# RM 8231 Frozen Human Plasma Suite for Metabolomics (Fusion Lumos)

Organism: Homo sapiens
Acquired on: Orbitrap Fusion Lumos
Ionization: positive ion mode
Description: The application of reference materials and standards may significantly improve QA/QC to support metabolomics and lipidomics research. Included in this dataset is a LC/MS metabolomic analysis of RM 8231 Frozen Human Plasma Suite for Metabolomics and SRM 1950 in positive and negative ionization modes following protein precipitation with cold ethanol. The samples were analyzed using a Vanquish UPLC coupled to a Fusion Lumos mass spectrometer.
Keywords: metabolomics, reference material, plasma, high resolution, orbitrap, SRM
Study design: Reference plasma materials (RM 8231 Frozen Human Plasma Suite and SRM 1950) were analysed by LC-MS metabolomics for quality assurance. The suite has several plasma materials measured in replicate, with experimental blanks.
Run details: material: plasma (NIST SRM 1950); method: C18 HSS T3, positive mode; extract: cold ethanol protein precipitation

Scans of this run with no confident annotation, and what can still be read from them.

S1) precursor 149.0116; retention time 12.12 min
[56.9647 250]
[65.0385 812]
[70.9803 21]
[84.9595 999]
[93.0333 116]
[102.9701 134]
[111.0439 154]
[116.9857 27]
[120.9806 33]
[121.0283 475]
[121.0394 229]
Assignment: Likely calcium adduct ion: CaC3H9O4+. This scan alone may not settle the call.

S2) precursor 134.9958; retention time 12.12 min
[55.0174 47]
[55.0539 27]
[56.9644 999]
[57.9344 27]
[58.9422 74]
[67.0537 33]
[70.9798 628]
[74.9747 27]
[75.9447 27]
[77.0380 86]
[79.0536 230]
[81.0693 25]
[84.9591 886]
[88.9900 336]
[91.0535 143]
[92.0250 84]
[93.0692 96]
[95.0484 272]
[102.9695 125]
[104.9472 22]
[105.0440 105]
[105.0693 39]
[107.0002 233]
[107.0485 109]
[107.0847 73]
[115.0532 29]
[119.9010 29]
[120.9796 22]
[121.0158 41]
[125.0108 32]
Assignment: Likely calcium adduct ion: CaC2H7O4+.

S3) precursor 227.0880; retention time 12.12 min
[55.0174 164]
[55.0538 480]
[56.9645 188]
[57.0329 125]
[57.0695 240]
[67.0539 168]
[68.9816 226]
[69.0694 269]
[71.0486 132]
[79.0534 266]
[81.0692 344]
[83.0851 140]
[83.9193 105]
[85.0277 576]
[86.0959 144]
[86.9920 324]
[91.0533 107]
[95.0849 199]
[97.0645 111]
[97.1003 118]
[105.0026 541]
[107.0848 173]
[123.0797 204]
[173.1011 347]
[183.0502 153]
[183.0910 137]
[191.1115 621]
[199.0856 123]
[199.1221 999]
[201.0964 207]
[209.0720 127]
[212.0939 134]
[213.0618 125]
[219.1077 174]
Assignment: Neutral losses: HCl to 191.1115. Fragments with one fitting formula: 95.0849 C7H11+, 85.0277 C4H5O2+, 81.0692 C6H9+, 69.0694 C5H9+, 67.0539 C5H7+, 57.0695 C4H9+, 55.0538 C4H7+, 55.0174 C3H3O+.

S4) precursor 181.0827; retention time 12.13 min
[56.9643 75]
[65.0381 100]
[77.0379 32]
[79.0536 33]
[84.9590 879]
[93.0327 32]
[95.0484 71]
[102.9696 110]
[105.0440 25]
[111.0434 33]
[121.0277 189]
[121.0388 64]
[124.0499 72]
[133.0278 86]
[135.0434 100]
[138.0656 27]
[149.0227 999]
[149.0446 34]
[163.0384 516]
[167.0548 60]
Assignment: Fragments with one fitting formula: 124.0499 C5H6N3O+.

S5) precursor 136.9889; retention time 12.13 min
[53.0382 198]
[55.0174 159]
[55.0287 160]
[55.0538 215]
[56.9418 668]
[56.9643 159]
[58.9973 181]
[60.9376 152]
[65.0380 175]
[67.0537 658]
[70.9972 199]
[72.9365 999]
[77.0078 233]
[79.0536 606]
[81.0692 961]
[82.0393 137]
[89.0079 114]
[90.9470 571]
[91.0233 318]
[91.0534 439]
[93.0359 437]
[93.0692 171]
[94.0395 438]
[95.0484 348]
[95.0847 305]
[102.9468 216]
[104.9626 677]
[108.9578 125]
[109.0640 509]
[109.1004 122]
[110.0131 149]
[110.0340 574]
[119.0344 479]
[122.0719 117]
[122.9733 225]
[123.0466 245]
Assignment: Likely iron adduct ion: FeC2H9O3+. This scan alone may not settle the call.

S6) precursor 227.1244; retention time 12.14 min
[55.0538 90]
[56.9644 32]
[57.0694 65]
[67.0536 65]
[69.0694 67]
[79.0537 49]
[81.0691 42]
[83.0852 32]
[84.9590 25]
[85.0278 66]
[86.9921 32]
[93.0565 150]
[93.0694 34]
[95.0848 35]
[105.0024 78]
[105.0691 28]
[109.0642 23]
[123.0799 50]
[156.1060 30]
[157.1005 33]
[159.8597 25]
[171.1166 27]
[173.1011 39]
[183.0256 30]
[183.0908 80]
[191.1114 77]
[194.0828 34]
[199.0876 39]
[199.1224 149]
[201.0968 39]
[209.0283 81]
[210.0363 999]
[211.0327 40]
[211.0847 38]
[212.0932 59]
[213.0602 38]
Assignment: Best ion formula, uncertain: C10H20NaO4+. This scan alone may not settle the call. Much of the strong signal is not assigned to this ion.

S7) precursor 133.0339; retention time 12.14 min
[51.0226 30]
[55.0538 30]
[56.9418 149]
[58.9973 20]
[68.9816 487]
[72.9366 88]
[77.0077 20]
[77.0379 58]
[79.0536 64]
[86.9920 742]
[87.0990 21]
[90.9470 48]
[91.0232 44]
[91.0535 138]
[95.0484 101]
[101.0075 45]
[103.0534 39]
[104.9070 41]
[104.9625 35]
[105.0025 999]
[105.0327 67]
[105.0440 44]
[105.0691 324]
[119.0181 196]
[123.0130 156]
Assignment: Likely magnesium adduct ion: MgC3H9O4+.

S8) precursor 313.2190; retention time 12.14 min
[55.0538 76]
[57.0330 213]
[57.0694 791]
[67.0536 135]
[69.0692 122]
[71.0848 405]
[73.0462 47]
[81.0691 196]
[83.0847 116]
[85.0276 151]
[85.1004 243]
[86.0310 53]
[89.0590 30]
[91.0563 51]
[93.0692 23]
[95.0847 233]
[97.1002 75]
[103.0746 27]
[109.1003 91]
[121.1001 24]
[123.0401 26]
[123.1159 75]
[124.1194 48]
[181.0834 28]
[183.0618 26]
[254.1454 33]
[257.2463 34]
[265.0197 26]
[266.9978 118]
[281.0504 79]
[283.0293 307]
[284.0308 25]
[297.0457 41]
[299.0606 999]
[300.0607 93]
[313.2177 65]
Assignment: Best ion formula, uncertain: C17H30NO4+. What was isolated is the M+1 isotope of that ion.

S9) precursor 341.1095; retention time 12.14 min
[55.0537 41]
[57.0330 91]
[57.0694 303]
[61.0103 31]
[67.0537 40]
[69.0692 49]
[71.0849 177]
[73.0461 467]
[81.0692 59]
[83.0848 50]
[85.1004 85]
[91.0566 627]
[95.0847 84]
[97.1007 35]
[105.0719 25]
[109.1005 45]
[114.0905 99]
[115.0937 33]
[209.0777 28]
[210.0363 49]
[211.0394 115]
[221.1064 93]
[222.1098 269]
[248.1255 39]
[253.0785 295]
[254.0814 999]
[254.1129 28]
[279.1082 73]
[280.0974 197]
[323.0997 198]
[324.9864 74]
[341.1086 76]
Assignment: Composition C16H18N2NaO5+; not identified further. Another ion of the same compound would help confirm this.

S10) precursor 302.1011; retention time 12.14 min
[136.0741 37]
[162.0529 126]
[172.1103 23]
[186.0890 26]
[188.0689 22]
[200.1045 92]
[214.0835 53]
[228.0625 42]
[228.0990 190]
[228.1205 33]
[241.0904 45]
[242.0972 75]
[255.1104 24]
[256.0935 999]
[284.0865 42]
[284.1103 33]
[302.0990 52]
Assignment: Composition C16H16NO5+; not identified further. This scan alone may not settle the call.

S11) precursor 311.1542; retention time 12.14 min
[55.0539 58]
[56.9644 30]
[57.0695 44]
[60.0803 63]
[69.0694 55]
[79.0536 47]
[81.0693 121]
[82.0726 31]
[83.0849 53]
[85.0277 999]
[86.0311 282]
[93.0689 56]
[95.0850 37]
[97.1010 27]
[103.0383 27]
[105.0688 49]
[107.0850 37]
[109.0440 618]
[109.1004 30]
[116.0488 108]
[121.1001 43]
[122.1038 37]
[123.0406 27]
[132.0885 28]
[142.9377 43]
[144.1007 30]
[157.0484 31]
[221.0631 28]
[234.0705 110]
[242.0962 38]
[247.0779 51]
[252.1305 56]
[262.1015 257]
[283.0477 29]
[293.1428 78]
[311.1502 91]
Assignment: Fragment formulas: 262.1015 C18H13FN+, 109.0440 C7H6F+. Composition C19H20FN2O+; not identified further. Much of the strong signal is not assigned to this ion.

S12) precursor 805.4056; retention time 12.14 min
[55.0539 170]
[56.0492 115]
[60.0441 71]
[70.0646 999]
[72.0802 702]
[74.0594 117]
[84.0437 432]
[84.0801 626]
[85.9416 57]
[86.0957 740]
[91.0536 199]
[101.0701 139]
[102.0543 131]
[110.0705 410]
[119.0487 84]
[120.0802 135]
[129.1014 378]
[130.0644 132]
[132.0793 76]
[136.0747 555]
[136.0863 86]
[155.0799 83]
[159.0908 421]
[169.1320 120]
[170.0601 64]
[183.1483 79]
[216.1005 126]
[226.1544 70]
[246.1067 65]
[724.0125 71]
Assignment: Ion C37H57N8O12+, likely [M+H]+ of C37H56N8O12; structure open. This scan alone may not settle the call.

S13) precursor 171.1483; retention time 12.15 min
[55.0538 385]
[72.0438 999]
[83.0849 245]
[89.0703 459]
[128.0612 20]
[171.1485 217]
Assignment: Fragment formulas: 89.0703 C3H9N2O+, 72.0438 C3H6NO+, 55.0538 C4H7+. Ion C9H19N2O+, likely [M+H]+ of C9H18N2O; structure open.
Structure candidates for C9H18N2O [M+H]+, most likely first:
3-Cyclohexyl-1,1-dimethylurea, CN(C)C(=O)NC1CCCCC1: 0.28
none of these: 0.72

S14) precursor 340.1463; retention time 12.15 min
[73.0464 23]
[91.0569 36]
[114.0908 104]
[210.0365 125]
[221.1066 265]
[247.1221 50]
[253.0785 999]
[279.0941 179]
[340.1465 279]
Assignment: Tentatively Quetiapine Hydroxy Impurity, OCCN1CCN(C2=Nc3ccccc3Sc3ccccc32)CC1 (C19H21N3OS, [M+H]+). Class: Benzothiazepines.
Structure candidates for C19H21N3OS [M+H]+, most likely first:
Quetiapine Hydroxy Impurity, OCCN1CCN(C2=Nc3ccccc3Sc3ccccc32)CC1: 0.70
[CH2-][S+]1C2=C(C=C=C2)C(N2CCN(CCO)CC2)=Nc2ccccc21 (in silico): 0.03
none of these: 0.27

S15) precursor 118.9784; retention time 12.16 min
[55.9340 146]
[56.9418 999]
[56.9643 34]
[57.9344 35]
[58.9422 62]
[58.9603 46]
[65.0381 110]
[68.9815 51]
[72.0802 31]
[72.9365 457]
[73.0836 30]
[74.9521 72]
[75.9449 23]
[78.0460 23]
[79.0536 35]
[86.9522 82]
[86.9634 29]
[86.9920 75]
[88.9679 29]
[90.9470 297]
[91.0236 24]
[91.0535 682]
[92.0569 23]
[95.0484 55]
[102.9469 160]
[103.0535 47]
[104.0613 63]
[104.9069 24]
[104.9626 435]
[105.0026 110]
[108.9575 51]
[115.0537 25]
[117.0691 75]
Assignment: Likely iron adduct ion: FeC2H7O2+.

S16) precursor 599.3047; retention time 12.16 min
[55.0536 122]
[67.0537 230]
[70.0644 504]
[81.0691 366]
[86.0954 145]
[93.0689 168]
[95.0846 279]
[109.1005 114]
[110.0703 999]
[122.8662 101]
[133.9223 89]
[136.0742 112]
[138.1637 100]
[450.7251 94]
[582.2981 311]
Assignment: Fragments with one fitting formula: 110.0703 C5H8N3+, 95.0846 C7H11+, 93.0689 C7H9+, 86.0954 C5H12N+, 81.0691 C6H9+, 70.0644 C4H8N+, 67.0537 C5H7+, 55.0536 C4H7+. Commonly read as 110.0703 (histidine immonium), 70.0644 (proline immonium), though other structures fit.
